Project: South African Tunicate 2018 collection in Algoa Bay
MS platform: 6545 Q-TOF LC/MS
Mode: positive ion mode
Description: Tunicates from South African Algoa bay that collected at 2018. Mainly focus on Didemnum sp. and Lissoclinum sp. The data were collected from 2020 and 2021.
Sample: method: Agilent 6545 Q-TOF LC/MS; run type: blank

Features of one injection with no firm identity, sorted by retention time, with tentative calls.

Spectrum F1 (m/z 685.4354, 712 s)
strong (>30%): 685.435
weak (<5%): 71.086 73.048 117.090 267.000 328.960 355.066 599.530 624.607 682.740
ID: Ion formula C42H63NaO4P+; adduct and structure open. Another ion of the same compound would help confirm this.

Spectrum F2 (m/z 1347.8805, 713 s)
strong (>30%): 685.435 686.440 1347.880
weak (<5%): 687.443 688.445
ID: Ion formula C84H126NaO8P2+; adduct and structure open. Another ion of the same compound would help confirm this. Much of the strong signal is not assigned to this ion.

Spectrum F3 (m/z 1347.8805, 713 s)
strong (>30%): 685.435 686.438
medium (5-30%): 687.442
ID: Ion formula C84H126NaO8P2+; adduct and structure open. Another ion of the same compound would help confirm this. Much of the strong signal is not assigned to this ion.

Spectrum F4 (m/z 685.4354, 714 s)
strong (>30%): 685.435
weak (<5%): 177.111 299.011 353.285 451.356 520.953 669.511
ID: Ion formula C42H63NaO4P+; adduct and structure open. Another ion of the same compound would help confirm this.

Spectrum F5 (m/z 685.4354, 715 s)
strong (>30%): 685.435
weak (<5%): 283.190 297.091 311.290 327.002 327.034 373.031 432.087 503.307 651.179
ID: Ion formula C42H63NaO4P+; adduct and structure open. Another ion of the same compound would help confirm this.

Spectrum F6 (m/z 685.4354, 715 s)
strong (>30%): 685.433 [C42H63NaO4P+ (precursor)]
weak (<5%): 73.046 85.102 [C6H13+] 253.983 327.001 448.311 671.932
ID: Likely Tris(2,4-di-tert-butylphenyl)phosphate, CC(C)(C)c1ccc(OP(=O)(Oc2ccc(C(C)(C)C)cc2C(C)(C)C)Oc2ccc(C(C)(C)C)cc2C(C)(C)C)c(C(C)(C)C)c1 (C42H63O4P, [M+Na]+). Another ion of the same compound would help confirm this.

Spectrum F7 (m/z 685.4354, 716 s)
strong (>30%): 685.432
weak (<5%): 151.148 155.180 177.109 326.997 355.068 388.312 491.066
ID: Ion formula probably C42H63NaO4P+. Another ion of the same compound would help confirm this.

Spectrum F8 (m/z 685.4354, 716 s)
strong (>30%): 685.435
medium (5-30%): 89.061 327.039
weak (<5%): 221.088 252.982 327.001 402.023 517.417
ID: Ion formula C42H63NaO4P+; adduct and structure open. Another ion of the same compound would help confirm this.

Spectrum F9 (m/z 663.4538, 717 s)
strong (>30%): 495.265 [C30H40O4P+] 551.327 [C34H48O4P+] 552.330 607.390 [C38H56O4P+] 608.395 663.451 [C42H64O4P+ (precursor)]
medium (5-30%): 439.201 [C26H32O4P+] 496.266 553.332 609.392
weak (<5%): 383.139 416.037 549.337 559.418
ID: C42H64O4P+; most likely C42H63O4P as [M+H]+. No structure assigned. A better scan would help confirm this.

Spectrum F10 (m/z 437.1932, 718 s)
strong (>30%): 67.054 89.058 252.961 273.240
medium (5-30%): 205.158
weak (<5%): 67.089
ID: Ion formula probably C24H30NaO6+. A better scan would help confirm this.

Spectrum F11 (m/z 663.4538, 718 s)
strong (>30%): 551.327 [C34H48O4P+] 552.330 607.389 [C38H56O4P+] 608.393 663.452 [C42H64O4P+ (precursor)]
medium (5-30%): 57.069 [C4H9+] 201.130 327.078 [C18H16O4P+] 439.203 [C26H32O4P+] 495.266 [C30H40O4P+] 496.267 553.332 609.395 647.442
ID: Likely Tris(2,4-di-tert-butylphenyl)phosphate, CC(C)(C)c1ccc(OP(=O)(Oc2ccc(C(C)(C)C)cc2C(C)(C)C)Oc2ccc(C(C)(C)C)cc2C(C)(C)C)c(C(C)(C)C)c1 (C42H63O4P, [M+H]+).
Possible structures for C42H63O4P [M+H]+ (probability): Tris(2,4-di-tert-butylphenyl)phosphate, CC(C)(C)c1ccc(OP(=O)(Oc2ccc(C(C)(C)C)cc2C(C)(C)C)Oc2ccc(C(C)(C)C)cc2C(C)(C)C)c(C(C)(C)C)c1 87%; not listed 13%

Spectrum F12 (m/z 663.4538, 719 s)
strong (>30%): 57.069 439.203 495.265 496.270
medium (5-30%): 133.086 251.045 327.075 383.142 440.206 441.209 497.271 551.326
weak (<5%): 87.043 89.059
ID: Fragments with one fitting formula: 133.086 C6H13O3+, 57.069 C4H9+. Formula: undetermined. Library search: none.

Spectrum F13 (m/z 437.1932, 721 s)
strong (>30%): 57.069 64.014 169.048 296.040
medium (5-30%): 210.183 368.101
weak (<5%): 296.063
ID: Ion formula probably C24H30NaO6+. A better scan would help confirm this.

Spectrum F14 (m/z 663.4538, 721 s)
strong (>30%): 495.263 551.329 [C34H48O4P+] 607.390 [C38H56O4P+] 608.394 663.452 [C42H64O4P+ (precursor)]
medium (5-30%): 73.049 87.044 89.059 147.079 [C10H11O+] 383.144 440.201 552.335 609.392 647.433
ID: Likely Tris(2,4-di-tert-butylphenyl)phosphate, CC(C)(C)c1ccc(OP(=O)(Oc2ccc(C(C)(C)C)cc2C(C)(C)C)Oc2ccc(C(C)(C)C)cc2C(C)(C)C)c(C(C)(C)C)c1 (C42H63O4P, [M+H]+).
Possible structures for C42H63O4P [M+H]+ (probability): Tris(2,4-di-tert-butylphenyl)phosphate, CC(C)(C)c1ccc(OP(=O)(Oc2ccc(C(C)(C)C)cc2C(C)(C)C)Oc2ccc(C(C)(C)C)cc2C(C)(C)C)c(C(C)(C)C)c1 85%; not listed 15%

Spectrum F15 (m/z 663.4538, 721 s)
strong (>30%): 57.069 [C4H9+] 89.060 277.216 383.139 [C22H24O4P+] 439.204 [C26H32O4P+] 440.205 495.265 [C30H40O4P+] 496.269
medium (5-30%): 73.064 [C4H9O+] 121.064 [C8H9O+] 149.097 [C10H13O+] 327.075 497.276 552.324
ID: C42H64O4P+; most likely C42H63O4P as [M+H]+. No structure assigned.
Possible structures for C42H63O4P [M+H]+ (probability): Tris(2,4-di-tert-butylphenyl)phosphate, CC(C)(C)c1ccc(OP(=O)(Oc2ccc(C(C)(C)C)cc2C(C)(C)C)Oc2ccc(C(C)(C)C)cc2C(C)(C)C)c(C(C)(C)C)c1 10%; not listed 90%

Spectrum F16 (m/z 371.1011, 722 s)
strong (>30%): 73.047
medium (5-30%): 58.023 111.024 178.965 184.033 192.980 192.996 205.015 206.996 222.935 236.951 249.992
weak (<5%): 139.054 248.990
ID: Likely siloxane background ion.

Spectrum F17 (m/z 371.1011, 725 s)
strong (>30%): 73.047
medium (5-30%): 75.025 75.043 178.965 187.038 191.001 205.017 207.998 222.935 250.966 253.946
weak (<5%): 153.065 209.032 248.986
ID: Likely siloxane background ion.

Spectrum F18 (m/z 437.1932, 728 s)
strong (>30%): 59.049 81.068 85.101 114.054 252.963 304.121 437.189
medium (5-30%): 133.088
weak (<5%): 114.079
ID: Fragments with one fitting formula: 114.054 C5H8NO2+, 85.101 C6H13+, 59.049 C3H7O+. Formula: undetermined. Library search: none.

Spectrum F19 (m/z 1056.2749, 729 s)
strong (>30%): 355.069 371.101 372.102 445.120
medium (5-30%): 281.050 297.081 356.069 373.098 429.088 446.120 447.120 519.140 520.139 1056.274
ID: Likely siloxane background ion. A better scan would help confirm this.

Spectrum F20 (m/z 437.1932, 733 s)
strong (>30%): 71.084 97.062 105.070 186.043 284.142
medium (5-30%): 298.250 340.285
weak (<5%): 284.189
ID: Ion formula probably C24H30NaO6+. A better scan would help confirm this.

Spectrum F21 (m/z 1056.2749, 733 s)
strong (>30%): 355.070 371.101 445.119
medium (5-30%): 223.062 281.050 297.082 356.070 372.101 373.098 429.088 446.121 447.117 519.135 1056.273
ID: Likely siloxane background ion. A better scan would help confirm this.

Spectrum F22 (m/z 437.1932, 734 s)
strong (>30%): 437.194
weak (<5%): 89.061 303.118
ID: Ion formula C24H30NaO6+; adduct and structure open. A better scan would help confirm this.

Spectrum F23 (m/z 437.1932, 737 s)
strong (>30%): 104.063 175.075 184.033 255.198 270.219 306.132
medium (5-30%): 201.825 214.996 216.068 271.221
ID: Ion formula probably C24H30NaO6+. A better scan would help confirm this.

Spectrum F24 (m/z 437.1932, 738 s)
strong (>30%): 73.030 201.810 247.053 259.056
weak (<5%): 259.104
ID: Ion formula probably C24H30NaO6+. A better scan would help confirm this. Much of the strong signal is not assigned to this ion.

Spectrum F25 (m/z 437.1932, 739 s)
strong (>30%): 437.194 [C24H30NaO6+ (precursor)]
weak (<5%): 89.059 123.080 [C8H11O+] 184.203 301.214 305.128 422.362
ID: Ion formula probably C24H30NaO6+. A better scan would help confirm this.
Possible structures for C24H30O6 [M+Na]+ (probability): Eplerenone, COC(=O)C1CC2=CC(=O)CCC2(C)C23OC2CC2(C)C(CCC24CCC(=O)O4)C13 26%; not listed 74%

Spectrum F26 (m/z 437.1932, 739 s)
strong (>30%): 55.055 [C4H7+] 185.039 276.820 437.193 [C24H30NaO6+ (precursor)]
medium (5-30%): 159.119 267.199
weak (<5%): 409.232
ID: Ion formula probably C24H30NaO6+. A better scan would help confirm this.

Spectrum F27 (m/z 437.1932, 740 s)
strong (>30%): 79.014 185.039 223.214 303.120 [C15H20NaO5+]
medium (5-30%): 220.999 294.024
ID: Ion formula C24H30NaO6+; adduct and structure open. A better scan would help confirm this.
Possible structures for C24H30O6 [M+Na]+ (probability): CCc1ccc(C2OC3COC(c4ccc(CC)cc4)OC3C(C(O)CO)O2)cc1 14%; Dimethyldibenzylidene sorbitol, Cc1ccc(C2OC3COC(c4ccc(C)c(C)c4)OC3C(C(O)CO)O2)cc1C 9%; not listed 77%

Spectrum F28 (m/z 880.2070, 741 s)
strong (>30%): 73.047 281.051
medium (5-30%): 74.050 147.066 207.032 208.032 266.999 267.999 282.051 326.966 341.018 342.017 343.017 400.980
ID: Likely siloxane background ion.

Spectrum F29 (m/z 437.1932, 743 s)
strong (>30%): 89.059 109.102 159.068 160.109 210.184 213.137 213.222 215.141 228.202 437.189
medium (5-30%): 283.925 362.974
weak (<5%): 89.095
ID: Formula candidates: C22H30KN4O3+ (score 0.59, explains 75%). The first would be C22H30N4O3 as [M+K]+. Under C22H30KN4O3+: fragments: 213.137 C9H22KN2O+, 210.184 C13H24NO+, 160.109 C6H14N3O2+. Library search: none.
